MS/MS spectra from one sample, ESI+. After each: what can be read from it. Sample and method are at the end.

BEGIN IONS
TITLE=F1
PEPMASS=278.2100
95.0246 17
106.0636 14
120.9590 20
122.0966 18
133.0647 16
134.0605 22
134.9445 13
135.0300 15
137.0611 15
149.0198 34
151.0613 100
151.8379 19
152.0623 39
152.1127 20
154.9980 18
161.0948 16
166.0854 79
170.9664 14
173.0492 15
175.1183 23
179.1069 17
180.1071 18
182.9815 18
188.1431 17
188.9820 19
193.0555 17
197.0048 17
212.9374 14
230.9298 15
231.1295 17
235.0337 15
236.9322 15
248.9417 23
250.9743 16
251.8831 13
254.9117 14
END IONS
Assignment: Peaks explained: 166.0854 C9H12NO2+, 134.0605 C8H8NO+, 122.0966 C8H12N+. Tentatively 2-Ethylhexyl 4-(dimethylamino)benzoate, CCCCC(CC)COC(=O)c1ccc(N(C)C)cc1 or a related isomer (C17H27NO2, [M+H]+). Much of the strong signal is not assigned to this ion. RT = 1.0 min

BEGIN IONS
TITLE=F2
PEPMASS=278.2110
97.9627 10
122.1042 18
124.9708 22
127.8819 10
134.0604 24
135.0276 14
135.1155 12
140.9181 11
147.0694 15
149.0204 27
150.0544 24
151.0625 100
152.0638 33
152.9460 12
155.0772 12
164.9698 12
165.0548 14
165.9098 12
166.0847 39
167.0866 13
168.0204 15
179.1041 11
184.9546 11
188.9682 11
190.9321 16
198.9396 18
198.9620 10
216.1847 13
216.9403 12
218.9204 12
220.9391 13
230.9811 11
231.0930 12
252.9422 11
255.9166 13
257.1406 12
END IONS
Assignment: Fragments: 166.0847 C9H12NO2+, 150.0544 C8H8NO2+, 134.0604 C8H8NO+. Tentatively 2-Ethylhexyl 4-(dimethylamino)benzoate, CCCCC(CC)COC(=O)c1ccc(N(C)C)cc1 (C17H27NO2, [M+H]+). Much of the strong signal is not assigned to this ion. RT = 1.6 min

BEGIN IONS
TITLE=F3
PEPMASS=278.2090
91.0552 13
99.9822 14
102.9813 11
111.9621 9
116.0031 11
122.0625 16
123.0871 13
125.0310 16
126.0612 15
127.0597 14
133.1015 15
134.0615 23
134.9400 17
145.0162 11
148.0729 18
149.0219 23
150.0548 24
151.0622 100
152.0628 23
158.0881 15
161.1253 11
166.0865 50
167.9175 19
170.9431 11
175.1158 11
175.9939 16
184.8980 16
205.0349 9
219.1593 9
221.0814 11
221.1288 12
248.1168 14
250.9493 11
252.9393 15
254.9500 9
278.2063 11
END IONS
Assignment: Fragments: 166.0865 C9H12NO2+, 150.0548 C8H8NO2+, 134.0615 C8H8NO+, 133.1015 C10H13+. Tentatively 2-Ethylhexyl 4-(dimethylamino)benzoate, CCCCC(CC)COC(=O)c1ccc(N(C)C)cc1 or a related isomer (C17H27NO2, [M+H]+). Much of the strong signal is not assigned to this ion. RT = 2.7 min

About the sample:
Sample origin: Acropora yongei
Mass spectrometer: maXis
Run details: extract: 70% methanol; material: coral tissue extract; method: C18 UPLC, positive ESI, maXis Q-TOF
Study: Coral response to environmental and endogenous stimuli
